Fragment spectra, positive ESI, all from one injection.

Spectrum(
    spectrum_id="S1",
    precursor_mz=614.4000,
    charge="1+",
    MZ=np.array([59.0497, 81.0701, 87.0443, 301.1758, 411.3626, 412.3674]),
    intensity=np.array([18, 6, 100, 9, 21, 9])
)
Small ions: 87.0443 C4H7O2+, 81.0701 C6H9+, 59.0497 C3H7O+. Eluted at 7.3 min.

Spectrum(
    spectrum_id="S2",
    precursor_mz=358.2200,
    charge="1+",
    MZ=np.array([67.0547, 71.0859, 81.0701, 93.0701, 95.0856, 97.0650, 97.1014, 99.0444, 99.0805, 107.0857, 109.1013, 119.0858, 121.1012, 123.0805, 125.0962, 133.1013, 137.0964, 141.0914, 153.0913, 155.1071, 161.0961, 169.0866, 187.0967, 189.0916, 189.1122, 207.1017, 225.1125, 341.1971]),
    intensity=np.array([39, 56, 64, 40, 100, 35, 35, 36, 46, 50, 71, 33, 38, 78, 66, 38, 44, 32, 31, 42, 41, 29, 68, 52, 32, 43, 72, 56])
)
Small ions: 155.1071 C9H15O2+, 141.0914 C8H13O2+, 137.0964 C9H13O+, 119.0858 C9H11+, 109.1013 C8H13+, 107.0857 C8H11+, 99.0805 C6H11O+, 99.0444 C5H7O2+, 97.1014 C7H13+, 97.0650 C6H9O+, 95.0856 C7H11+, 93.0701 C7H9+, 81.0701 C6H9+, 71.0859 C5H11+, 67.0547 C5H7+. Eluted at 4.8 min.

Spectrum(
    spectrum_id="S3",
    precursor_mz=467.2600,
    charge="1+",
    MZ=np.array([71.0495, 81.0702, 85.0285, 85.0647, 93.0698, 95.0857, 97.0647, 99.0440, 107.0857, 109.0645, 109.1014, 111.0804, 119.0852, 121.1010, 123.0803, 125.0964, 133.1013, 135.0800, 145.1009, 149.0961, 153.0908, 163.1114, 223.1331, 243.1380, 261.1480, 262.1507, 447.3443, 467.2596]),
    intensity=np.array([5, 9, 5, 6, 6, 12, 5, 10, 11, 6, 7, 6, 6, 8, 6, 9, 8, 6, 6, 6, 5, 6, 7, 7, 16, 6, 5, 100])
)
Small ions: 149.0961 C10H13O+, 145.1009 C11H13+, 119.0852 C9H11+, 109.1014 C8H13+, 107.0857 C8H11+, 99.0440 C5H7O2+, 95.0857 C7H11+, 93.0698 C7H9+, 85.0285 C4H5O2+, 81.0702 C6H9+, 71.0495 C4H7O+. Ranked ion formulas (unconfirmed): C20H39N2O10+ 0.36. Eluted at 4.7 min.

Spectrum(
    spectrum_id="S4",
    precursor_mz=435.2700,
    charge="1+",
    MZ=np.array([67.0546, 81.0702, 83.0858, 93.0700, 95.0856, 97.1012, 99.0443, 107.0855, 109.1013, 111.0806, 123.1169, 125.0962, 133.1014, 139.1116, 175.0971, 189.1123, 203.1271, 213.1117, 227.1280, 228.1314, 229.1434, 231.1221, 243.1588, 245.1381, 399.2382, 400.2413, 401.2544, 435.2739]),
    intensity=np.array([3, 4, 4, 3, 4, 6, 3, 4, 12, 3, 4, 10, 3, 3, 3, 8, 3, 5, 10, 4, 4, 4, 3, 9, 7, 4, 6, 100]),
    label=["C5H7+", "C6H9+", "C6H11+", "C7H9+", "C7H11+", "C7H13+", "C5H7O2+", "C8H11+", "C8H13+", "C7H11O+", "C9H15+", "", "", "C9H15O+", "C8H15O4+", "C9H17O4+", "C10H19O4+", "C11H17O4+", "C12H19O4+", "", "C12H21O4+", "C11H19O5+", "C13H23O4+ (loss of C10H17NaO2)", "C12H21O5+ (loss of C11H19NaO)", "", "", "", "precursor"]
)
Best ion formula, uncertain: C23H40NaO6+. Another ion of the same compound would help confirm this. Eluted at 4.1 min.

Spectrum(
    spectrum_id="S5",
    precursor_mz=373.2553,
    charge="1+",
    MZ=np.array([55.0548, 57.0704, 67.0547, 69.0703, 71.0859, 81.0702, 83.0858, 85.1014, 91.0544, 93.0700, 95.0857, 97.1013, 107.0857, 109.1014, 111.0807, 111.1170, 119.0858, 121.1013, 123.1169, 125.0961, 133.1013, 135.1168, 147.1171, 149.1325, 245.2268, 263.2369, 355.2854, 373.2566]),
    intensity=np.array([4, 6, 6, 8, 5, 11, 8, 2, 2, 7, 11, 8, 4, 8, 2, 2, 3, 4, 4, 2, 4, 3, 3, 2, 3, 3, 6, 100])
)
Small ions: 149.1325 C11H17+, 147.1171 C11H15+, 135.1168 C10H15+, 123.1169 C9H15+, 119.0858 C9H11+, 111.1170 C8H15+, 111.0807 C7H11O+, 109.1014 C8H13+, 107.0857 C8H11+, 97.1013 C7H13+, 95.0857 C7H11+, 93.0700 C7H9+, 91.0544 C7H7+, 85.1014 C6H13+, 83.0858 C6H11+, 81.0702 C6H9+, 71.0859 C5H11+, 69.0703 C5H9+, 67.0547 C5H7+, 57.0704 C4H9+, 55.0548 C4H7+. Eluted at 4.8 min.

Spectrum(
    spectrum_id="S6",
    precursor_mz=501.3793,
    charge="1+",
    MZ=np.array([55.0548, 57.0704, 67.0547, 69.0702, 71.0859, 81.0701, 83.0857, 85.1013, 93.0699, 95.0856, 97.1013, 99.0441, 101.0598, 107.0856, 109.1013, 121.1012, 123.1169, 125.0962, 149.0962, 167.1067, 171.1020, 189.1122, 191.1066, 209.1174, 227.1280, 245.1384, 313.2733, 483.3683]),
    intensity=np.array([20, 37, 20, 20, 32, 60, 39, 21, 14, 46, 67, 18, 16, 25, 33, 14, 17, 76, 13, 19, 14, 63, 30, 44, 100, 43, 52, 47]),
    label=["C4H7+", "C4H9+", "C5H7+", "C5H9+", "C5H11+", "C6H9+", "C6H11+", "C6H13+", "C7H9+", "C7H11+", "C7H13+", "C5H7O2+", "C5H9O2+", "C8H11+", "C8H13+", "", "C9H15+", "", "C10H13O+", "C10H15O2+", "C9H15O3+", "C9H17O4+", "C12H15O2+", "C12H17O3+", "C12H19O4+", "C12H21O5+", "C19H37O3+ (loss of C9H16O4)", "C28H51O6+ (loss of H2O)"]
)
Best ion formula, uncertain: C28H53O7+. Eluted at 5.8 min.

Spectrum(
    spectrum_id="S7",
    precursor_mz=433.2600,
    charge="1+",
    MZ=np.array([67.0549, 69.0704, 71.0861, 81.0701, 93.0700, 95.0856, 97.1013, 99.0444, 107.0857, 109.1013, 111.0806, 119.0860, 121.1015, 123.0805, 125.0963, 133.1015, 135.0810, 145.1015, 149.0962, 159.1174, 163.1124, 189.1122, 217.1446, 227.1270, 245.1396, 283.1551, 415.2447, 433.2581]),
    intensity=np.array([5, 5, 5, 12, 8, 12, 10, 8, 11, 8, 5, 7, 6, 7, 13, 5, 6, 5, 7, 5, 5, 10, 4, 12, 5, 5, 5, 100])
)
Small ions: 163.1124 C11H15O+, 159.1174 C12H15+, 149.0962 C10H13O+, 145.1015 C11H13+, 135.0810 C9H11O+, 119.0860 C9H11+, 111.0806 C7H11O+, 109.1013 C8H13+, 107.0857 C8H11+, 99.0444 C5H7O2+, 97.1013 C7H13+, 95.0856 C7H11+, 93.0700 C7H9+, 81.0701 C6H9+, 71.0861 C5H11+, 69.0704 C5H9+, 67.0549 C5H7+. Ranked ion formulas (unconfirmed): C25H37O6+ 0.22. Eluted at 4.5 min.

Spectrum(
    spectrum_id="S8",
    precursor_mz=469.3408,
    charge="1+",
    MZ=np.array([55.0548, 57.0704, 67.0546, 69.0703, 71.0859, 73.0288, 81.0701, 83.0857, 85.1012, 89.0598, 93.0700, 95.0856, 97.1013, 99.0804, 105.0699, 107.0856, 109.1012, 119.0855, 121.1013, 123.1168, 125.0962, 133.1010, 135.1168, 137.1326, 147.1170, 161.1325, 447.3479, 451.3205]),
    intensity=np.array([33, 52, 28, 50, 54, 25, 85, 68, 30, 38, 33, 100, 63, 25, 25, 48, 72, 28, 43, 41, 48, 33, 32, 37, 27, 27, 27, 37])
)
Small ions: 161.1325 C12H17+, 147.1170 C11H15+, 137.1326 C10H17+, 135.1168 C10H15+, 123.1168 C9H15+, 119.0855 C9H11+, 109.1012 C8H13+, 107.0856 C8H11+, 105.0699 C8H9+, 97.1013 C7H13+, 95.0856 C7H11+, 93.0700 C7H9+, 89.0598 C4H9O2+, 85.1012 C6H13+, 83.0857 C6H11+, 81.0701 C6H9+, 73.0288 C3H5O2+, 71.0859 C5H11+, 69.0703 C5H9+, 67.0546 C5H7+, 57.0704 C4H9+, 55.0548 C4H7+. Eluted at 5.4 min.

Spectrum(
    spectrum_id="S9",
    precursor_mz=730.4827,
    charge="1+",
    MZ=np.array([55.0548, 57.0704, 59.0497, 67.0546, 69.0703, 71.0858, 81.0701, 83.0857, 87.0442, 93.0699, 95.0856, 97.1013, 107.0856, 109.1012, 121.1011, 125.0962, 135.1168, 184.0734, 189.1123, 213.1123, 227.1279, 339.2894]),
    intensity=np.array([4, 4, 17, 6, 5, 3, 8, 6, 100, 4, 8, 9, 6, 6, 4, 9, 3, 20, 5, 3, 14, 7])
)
Small ions: 109.1012 C8H13+, 107.0856 C8H11+, 97.1013 C7H13+, 95.0856 C7H11+, 87.0442 C4H7O2+, 83.0857 C6H11+, 81.0701 C6H9+, 67.0546 C5H7+, 59.0497 C3H7O+. Ranked ion formulas (unconfirmed): C49H64NO4+ 0.25. Eluted at 5.4 min.

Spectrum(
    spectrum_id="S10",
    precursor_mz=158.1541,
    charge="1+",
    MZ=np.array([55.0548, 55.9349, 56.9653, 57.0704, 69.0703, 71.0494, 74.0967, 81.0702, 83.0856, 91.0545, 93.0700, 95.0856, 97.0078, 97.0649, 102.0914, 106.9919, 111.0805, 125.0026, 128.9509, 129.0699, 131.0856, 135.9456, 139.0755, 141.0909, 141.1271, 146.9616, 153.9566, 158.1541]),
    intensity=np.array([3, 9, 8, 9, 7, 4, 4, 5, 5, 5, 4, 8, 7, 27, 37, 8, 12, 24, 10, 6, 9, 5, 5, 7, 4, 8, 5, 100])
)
C9H20NO+; most likely C9H19NO as [M+H]+. No structure assigned. Eluted at 3.3 min.

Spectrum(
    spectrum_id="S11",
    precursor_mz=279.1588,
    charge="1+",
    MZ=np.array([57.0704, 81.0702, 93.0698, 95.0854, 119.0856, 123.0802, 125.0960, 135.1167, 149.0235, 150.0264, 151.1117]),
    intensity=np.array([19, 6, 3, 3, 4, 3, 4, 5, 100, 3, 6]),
    label=["C4H9+", "C6H9+ (loss of C10H14O4)", "", "", "C9H11+ (loss of C7H12O4)", "", "", "C10H15+ (loss of C6H8O4)", "C8H5O3+ (loss of C8H18O)", "", "C10H15O+ (loss of C6H8O3)"]
)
C16H23O4+; most likely C16H22O4 as [M+H]+. No structure assigned. Class: Benzene and substituted derivatives. Eluted at 6.3 min.
Structure candidates for C16H22O4 [M+H]+, most likely first: Dibutyl phthalate, CCCCOC(=O)c1ccccc1C(=O)OCCCC, p=30%; Diisobutyl phthalate, CC(C)COC(=O)c1ccccc1C(=O)OCC(C)C, p=8%; not listed, p=62%

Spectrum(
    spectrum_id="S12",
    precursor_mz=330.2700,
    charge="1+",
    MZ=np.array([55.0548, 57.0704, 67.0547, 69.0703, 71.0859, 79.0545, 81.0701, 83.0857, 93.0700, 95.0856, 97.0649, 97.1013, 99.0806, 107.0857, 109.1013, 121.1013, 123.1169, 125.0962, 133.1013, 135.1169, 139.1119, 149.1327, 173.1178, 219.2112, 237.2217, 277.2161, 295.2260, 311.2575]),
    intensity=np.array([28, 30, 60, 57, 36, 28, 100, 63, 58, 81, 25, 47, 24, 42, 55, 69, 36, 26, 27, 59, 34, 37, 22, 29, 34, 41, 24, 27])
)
Small ions: 123.1169 C9H15+, 109.1013 C8H13+, 107.0857 C8H11+, 99.0806 C6H11O+, 97.1013 C7H13+, 97.0649 C6H9O+, 95.0856 C7H11+, 93.0700 C7H9+, 83.0857 C6H11+, 81.0701 C6H9+, 79.0545 C6H7+, 71.0859 C5H11+, 69.0703 C5H9+, 67.0547 C5H7+, 57.0704 C4H9+, 55.0548 C4H7+. Eluted at 4.9 min.

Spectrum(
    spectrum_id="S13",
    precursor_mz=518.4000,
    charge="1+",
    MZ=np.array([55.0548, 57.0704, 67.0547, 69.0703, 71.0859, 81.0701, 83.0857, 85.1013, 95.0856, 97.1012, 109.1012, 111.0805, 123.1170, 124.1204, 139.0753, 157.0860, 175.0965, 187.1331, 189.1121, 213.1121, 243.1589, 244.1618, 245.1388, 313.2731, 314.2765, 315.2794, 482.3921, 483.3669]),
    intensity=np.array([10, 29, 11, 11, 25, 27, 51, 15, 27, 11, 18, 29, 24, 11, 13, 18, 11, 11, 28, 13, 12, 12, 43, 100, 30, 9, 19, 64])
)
Small ions: 157.0860 C8H13O3+, 123.1170 C9H15+, 111.0805 C7H11O+, 109.1012 C8H13+, 97.1012 C7H13+, 95.0856 C7H11+, 85.1013 C6H13+, 83.0857 C6H11+, 81.0701 C6H9+, 71.0859 C5H11+, 69.0703 C5H9+, 67.0547 C5H7+, 57.0704 C4H9+, 55.0548 C4H7+. Eluted at 5.9 min.

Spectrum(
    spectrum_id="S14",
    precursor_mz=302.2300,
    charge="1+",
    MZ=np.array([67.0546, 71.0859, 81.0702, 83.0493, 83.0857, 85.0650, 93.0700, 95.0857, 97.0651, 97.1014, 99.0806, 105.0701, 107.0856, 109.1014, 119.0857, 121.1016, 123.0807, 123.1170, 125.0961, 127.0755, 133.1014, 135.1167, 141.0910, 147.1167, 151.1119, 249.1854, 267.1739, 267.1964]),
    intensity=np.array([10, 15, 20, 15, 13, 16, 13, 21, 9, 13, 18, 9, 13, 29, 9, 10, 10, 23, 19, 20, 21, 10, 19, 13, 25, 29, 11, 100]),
    label=["C5H7+", "C5H11+", "C6H9+", "C5H7O+", "C6H11+", "C5H9O+", "C7H9+", "C7H11+", "C6H9O+", "C7H13+", "C6H11O+", "C8H9+ (loss of C6H24NNaO4)", "C8H11+ (loss of C6H22NNaO4)", "C8H13+ (loss of C6H20NNaO4)", "C9H11+ (loss of C5H22NNaO4)", "", "", "C9H15+ (loss of C5H18NNaO4)", "", "C7H11O2+ (loss of C7H22NNaO2)", "", "C10H15+ (loss of C4H18NNaO4)", "C8H13O2+ (loss of C6H20NNaO2)", "C11H15+ (loss of C3H18NNaO4)", "C10H15O+ (loss of C4H18NNaO3)", "", "", ""]
)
Ion formula C14H33NNaO4+; adduct and structure open. Another ion of the same compound would help confirm this. Eluted at 4.7 min.

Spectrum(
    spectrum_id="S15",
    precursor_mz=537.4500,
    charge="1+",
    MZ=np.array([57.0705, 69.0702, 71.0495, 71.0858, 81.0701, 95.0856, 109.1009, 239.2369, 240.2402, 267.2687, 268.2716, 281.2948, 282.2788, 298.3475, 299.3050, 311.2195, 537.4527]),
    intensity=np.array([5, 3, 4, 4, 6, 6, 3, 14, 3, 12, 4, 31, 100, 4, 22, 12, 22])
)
Small ions: 95.0856 C7H11+, 81.0701 C6H9+. Eluted at 6.8 min.

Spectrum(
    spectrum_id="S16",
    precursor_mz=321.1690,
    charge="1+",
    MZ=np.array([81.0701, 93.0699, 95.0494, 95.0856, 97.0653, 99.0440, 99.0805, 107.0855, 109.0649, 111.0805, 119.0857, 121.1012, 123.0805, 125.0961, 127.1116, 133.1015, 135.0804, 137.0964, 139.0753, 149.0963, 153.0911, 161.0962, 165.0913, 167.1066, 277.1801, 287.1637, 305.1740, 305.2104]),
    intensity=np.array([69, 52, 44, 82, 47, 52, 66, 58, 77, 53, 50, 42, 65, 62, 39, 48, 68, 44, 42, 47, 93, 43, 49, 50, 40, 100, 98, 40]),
    label=["C6H9+", "C7H9+", "C6H7O+", "C7H11+", "C6H9O+", "C5H7O2+", "C6H11O+", "C8H11+", "C7H9O+", "C7H11O+", "C9H11+", "", "", "", "C8H15O+ (loss of C8H11NaO4)", "", "C9H11O+ (loss of C7H15NaO4)", "C9H13O+ (loss of C7H13NaO4)", "C8H11O2+ (loss of C8H15NaO3)", "C10H13O+ (loss of C6H13NaO4)", "C9H13O2+ (loss of C7H13NaO3)", "C11H13O+ (loss of C5H13NaO4)", "C10H13O2+ (loss of C6H13NaO3)", "C10H15O2+ (loss of C6H11NaO3)", "", "", "", ""]
)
Best ion formula, uncertain: C16H26NaO5+. Another ion of the same compound would help confirm this. Eluted at 3.9 min.

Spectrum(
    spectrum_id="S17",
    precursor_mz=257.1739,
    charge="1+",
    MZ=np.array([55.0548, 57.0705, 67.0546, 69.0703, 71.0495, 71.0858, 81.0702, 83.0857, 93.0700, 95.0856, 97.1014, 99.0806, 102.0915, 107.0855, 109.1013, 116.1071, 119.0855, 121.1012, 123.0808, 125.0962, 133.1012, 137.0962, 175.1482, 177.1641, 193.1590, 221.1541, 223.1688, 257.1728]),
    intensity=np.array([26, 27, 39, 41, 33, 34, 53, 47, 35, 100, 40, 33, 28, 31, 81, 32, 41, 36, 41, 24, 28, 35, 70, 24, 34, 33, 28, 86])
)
Precursor loses 2 H2O to 221.1541, CH2O2 + H2O to 193.1590. Small ions: 137.0962 C9H13O+, 109.1013 C8H13+, 107.0855 C8H11+, 99.0806 C6H11O+, 97.1014 C7H13+, 95.0856 C7H11+, 93.0700 C7H9+, 83.0857 C6H11+, 81.0702 C6H9+, 71.0858 C5H11+, 71.0495 C4H7O+, 69.0703 C5H9+, 67.0546 C5H7+, 57.0705 C4H9+, 55.0548 C4H7+. Eluted at 4.3 min.

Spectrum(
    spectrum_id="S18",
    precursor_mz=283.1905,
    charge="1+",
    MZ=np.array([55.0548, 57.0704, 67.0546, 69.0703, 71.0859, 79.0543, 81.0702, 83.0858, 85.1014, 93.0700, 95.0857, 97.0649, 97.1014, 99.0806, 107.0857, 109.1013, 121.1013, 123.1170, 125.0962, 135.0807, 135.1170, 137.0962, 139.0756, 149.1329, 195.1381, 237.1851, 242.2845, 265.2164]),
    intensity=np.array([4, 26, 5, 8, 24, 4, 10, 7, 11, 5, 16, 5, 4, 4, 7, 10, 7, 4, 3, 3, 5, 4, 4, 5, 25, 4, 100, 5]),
    label=["C4H7+", "C4H9+", "C5H7+", "C5H9+", "C5H11+", "", "C6H9+", "C6H11+", "C6H13+ (loss of C10H14O4)", "C7H9+ (loss of C9H18O4)", "C7H11+ (loss of C9H16O4)", "C6H9O+ (loss of C10H18O3)", "C7H13+ (loss of C9H14O4)", "C6H11O+ (loss of C10H16O3)", "C8H11+ (loss of C8H16O4)", "C8H13+ (loss of C8H14O4)", "", "", "", "", "C10H15+ (loss of C6H12O4)", "", "", "C11H17+ (loss of C5H10O4)", "C12H19O2+ (loss of C4H8O2)", "", "", ""]
)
Best ion formula, uncertain: C16H27O4+. Eluted at 5.1 min.

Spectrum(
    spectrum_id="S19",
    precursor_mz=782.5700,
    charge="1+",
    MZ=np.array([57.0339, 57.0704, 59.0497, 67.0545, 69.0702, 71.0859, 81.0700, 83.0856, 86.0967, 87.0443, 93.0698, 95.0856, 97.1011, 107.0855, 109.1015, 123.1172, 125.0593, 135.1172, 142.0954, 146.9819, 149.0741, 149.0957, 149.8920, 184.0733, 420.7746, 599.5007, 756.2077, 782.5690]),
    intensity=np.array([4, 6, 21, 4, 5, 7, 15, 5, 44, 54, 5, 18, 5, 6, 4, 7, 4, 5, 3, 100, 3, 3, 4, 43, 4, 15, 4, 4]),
    label=["", "C4H9+", "C3H7O+", "", "C5H9+", "C5H11+", "C6H9+", "C6H11+", "C5H12N+", "C4H7O2+", "C7H9+", "C7H11+", "C7H13+", "C8H11+", "C8H13+", "C9H15+", "", "C10H15+", "", "C2H5NaO4P+", "", "", "", "", "", "C37H68NaO4+ (loss of C5H14NO4P)", "", "precursor"]
)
Tentatively the lipid PC 34:1 (C42H82NO8P, [M+Na]+). Eluted at 7.1 min.

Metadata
Species: Homo sapiens
MS platform: Q Exactive
Study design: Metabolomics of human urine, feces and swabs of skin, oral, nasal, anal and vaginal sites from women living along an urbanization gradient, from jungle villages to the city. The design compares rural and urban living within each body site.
Method: C18 positive ESI, Q Exactive
Clinical group: healthy
Extract: ethanol-water (9:1)
Material: nasal cavity
Study: Amerindians UrbanizationGradient
